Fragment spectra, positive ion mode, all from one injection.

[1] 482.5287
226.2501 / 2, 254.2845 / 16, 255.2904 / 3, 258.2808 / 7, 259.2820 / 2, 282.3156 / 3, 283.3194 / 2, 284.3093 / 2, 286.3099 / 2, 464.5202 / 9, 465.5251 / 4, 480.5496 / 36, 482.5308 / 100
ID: Likely inorganic or metal-containing ion. (p = 0.80). Eluted at 10.9 min.

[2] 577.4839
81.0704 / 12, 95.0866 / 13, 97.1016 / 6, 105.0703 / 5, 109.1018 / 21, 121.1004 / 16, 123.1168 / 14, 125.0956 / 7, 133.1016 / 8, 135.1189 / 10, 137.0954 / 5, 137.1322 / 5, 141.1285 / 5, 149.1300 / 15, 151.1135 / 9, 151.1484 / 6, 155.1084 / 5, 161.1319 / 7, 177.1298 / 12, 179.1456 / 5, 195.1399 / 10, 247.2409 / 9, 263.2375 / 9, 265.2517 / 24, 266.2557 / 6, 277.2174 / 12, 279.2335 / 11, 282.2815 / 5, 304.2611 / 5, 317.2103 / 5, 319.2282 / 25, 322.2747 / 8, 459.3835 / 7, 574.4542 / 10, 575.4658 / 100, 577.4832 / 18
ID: Tentative composition C36H65O5+. This ion alone may not settle the call. Eluted at 11.0 min.

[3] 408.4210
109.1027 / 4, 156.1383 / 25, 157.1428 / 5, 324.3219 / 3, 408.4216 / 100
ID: Tentative composition C27H54NO+. This scan alone may not settle the call. (p = 0.82). Eluted at 11.0 min.
Ranked candidates for C27H53NO [M+H]+: N-pentyldocos-11-enamide, CCCCCCCCCCC=CCCCCCCCCCC(=O)NCCCCC: 26%; none of these: 74%

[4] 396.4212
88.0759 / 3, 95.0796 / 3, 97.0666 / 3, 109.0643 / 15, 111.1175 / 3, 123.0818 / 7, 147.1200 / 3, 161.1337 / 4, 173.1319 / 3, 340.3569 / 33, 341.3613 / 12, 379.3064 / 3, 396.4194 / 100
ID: Tentative composition C26H54NO+. This scan alone may not settle the call. Eluted at 11.0 min.

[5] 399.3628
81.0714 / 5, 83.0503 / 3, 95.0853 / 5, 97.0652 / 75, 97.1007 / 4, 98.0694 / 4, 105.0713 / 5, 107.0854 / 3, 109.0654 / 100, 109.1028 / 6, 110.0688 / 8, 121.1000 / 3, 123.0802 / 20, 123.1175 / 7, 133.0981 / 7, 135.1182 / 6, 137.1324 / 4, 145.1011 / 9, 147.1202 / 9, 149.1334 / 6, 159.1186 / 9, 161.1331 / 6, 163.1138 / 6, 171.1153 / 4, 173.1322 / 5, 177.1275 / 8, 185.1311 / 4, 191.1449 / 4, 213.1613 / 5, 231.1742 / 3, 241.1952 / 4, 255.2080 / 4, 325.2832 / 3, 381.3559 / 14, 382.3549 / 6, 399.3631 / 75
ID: Peaks explained: 123.0802 C8H11O+, 109.0654 C7H9O+, 97.0652 C6H9O+. Tentatively campest-4-en-3-one, CC(C)C(C)CCC(C)C1CCC2C3CCC4=CC(=O)CCC4(C)C3CCC12C (C28H46O, [M+H]+). Likely class: Steroids and steroid derivatives. (p = 0.68). Eluted at 11.1 min.
Ranked candidates for C28H46O [M+H]+: campest-4-en-3-one, CC(C)C(C)CCC(C)C1CCC2C3CCC4=CC(=O)CCC4(C)C3CCC12C: 68%; CCC(C)CCCC(C)C1CCC2C3CCC4=CC(=O)CCC4(C)C3CCC12C: 3%; none of these: 29%

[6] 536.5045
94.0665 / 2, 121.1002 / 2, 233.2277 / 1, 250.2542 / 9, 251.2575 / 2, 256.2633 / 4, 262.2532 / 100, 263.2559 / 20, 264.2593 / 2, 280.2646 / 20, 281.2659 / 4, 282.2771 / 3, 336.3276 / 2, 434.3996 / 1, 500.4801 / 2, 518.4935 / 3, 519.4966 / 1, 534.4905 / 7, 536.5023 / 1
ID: A weak lead: Cer 34:2;O2, C34H65NO3, [M+H]+. (p = 0.54). Eluted at 11.1 min.

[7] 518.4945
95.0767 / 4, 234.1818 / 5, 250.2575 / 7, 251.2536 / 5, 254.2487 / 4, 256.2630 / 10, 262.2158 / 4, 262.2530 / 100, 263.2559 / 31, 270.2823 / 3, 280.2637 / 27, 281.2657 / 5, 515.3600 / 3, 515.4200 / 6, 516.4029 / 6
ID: Tentative composition C34H64NO2+. This ion alone may not settle the call. (p = 0.74). Eluted at 11.1 min.

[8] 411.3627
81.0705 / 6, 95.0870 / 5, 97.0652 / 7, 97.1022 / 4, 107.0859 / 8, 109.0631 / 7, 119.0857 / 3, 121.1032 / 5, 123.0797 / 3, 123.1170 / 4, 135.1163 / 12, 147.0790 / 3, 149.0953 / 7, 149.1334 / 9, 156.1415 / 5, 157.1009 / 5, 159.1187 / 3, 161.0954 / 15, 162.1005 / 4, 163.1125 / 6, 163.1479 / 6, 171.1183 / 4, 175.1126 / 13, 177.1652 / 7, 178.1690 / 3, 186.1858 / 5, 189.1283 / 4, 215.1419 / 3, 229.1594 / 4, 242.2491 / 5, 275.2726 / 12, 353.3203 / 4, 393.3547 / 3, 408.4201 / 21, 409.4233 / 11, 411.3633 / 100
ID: Tentative composition C29H47O+. This ion alone may not settle the call. Eluted at 11.1 min.

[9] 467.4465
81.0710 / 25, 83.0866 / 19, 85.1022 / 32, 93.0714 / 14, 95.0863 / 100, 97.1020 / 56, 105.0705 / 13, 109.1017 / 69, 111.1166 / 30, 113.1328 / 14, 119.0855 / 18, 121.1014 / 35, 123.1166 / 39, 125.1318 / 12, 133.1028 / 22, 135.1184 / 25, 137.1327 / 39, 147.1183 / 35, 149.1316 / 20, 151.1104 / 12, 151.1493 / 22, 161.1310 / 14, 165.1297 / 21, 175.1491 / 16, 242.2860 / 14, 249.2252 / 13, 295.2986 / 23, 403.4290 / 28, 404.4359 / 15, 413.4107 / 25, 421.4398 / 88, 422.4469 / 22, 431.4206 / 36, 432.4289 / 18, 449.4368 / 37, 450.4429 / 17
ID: Neutral losses: H2O to 449.4368. Peaks explained: 109.1017 C8H13+, 97.1020 C7H13+, 95.0863 C7H11+. Likely formula C30H58O3 ([M+H]+, ion C30H59O3+). Likely class: Fatty Acyls. (p = 0.82). Eluted at 11.1 min.
Ranked candidates for C30H58O3 [M+H]+: 11-Oxotriacontanoic acid, CCCCCCCCCCCCCCCCCCCC(=O)CCCCCCCCCC(=O)O: 16%; 7-oxotriacontanoic acid, CCCCCCCCCCCCCCCCCCCCCCCC(=O)CCCCCC(=O)O: 3%; none of these: 81%

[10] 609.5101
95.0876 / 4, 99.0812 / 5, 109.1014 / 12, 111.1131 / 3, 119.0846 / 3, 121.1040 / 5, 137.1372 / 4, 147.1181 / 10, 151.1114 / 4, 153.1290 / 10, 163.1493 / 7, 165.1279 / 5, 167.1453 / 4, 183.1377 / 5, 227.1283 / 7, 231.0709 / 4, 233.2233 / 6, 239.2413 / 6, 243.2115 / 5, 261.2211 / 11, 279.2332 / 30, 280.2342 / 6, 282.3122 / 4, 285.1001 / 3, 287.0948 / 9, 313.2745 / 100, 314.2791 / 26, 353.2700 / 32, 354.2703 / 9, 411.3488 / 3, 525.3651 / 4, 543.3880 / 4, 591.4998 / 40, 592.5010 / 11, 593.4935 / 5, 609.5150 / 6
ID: Neutral losses: H2O to 591.4998. Tentative composition C37H69O6+. Eluted at 11.2 min.

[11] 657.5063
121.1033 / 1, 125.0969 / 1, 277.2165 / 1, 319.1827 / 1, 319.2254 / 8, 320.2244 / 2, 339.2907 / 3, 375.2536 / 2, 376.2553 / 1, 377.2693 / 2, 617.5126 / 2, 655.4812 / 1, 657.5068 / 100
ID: Assigned ions: 339.2907 C21H39O3+, 319.2254 C18H32NaO3+. Tentative composition C39H70NaO6+. Eluted at 11.2 min.

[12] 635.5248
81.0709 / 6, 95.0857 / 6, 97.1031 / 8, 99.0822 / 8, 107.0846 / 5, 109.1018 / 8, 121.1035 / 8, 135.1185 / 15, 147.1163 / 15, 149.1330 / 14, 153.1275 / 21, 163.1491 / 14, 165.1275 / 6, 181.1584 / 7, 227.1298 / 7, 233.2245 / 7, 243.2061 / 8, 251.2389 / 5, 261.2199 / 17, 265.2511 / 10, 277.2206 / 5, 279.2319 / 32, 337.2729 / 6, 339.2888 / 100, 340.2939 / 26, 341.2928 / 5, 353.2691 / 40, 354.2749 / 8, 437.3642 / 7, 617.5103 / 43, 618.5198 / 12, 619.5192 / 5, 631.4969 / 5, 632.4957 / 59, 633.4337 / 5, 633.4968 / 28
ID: Composition C39H71O6+; not identified further. This ion alone may not settle the call. Eluted at 11.2 min.

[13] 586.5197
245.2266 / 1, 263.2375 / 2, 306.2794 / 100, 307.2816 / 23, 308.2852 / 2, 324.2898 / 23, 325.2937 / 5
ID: Likely formula C38H67NO3 ([M+H]+, ion C38H68NO3+). Likely class: Fatty Acyls. (p = 0.89). Eluted at 11.4 min.
Ranked candidates for C38H67NO3 [M+H]+: CCCCCC=CCC=CCCCCCCCC(=O)NCCOC(=O)CCCCCCCC=CCC=CCCCCC (in silico): 17%; CCCCCC=CCC=CCCCCCCCC(=O)N(CCO)C(=O)CCCCCCCC=CCC=CCCCCC: 14%; none of these: 69%

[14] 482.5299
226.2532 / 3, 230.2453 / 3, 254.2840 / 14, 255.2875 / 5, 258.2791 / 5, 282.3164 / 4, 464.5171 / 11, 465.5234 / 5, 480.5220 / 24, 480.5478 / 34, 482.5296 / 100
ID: Likely inorganic or metal-containing ion. This scan alone may not settle the call. (p = 0.78). Eluted at 11.5 min.

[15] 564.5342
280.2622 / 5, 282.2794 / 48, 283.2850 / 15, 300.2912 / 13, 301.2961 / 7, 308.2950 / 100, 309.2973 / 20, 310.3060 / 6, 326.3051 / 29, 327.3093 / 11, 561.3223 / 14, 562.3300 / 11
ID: Likely formula C36H69NO3 ([M+H]+, ion C36H70NO3+). Likely class: Fatty Acyls. (p = 0.79). Eluted at 12.5 min.
Ranked candidates for C36H69NO3 [M+H]+: CCCCCCCCC=CCCCCCCCC(=O)OCCNC(=O)CCCCCCCCCCCCCCC (in silico): 10%; CCCCCCCCC=CCCCCCCCC(=O)NCCOC(=O)CCCCCCCCCCCCCCC (in silico): 9%; N-hexadecanoyl-N-(2-hydroxyethyl)octadec-9-enamide, CCCCCCCCC=CCCCCCCCC(=O)N(CCO)C(=O)CCCCCCCCCCCCCCC: 5%; none of these: 76%

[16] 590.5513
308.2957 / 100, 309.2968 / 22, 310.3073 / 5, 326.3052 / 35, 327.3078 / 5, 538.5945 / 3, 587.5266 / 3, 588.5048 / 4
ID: Main product ions: 326.3052 C20H40NO2+, 308.2957 C20H38NO+. [M+H]+ of C38H71NO3; a weak lead is 2-[(9Z)-octadecenoylamino]ethyl (9Z)-octadecenoate, CCCCCCCCC=CCCCCCCCC(=O)NCCOC(=O)CCCCCCCC=CCCCCCCCC or something close to it. Likely class: Fatty Acyls. (p = 0.61). Eluted at 12.5 min.
Ranked candidates for C38H71NO3 [M+H]+: 2-[(9Z)-octadecenoylamino]ethyl (9Z)-octadecenoate, CCCCCCCCC=CCCCCCCCC(=O)NCCOC(=O)CCCCCCCC=CCCCCCCCC: 61%; none of these: 39%

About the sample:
Source given for the study: food metagenome
Acquired on: maXis
Preparation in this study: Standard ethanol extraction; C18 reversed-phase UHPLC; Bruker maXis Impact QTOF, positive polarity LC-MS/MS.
Material: poppy seed
Method: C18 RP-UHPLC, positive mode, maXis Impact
Extract: ethanol
Study: GFOP - Food - Plate11 grain nut
Tags: Global FoodOmics, GFOP, food, grain, nut, metabolome
Accession: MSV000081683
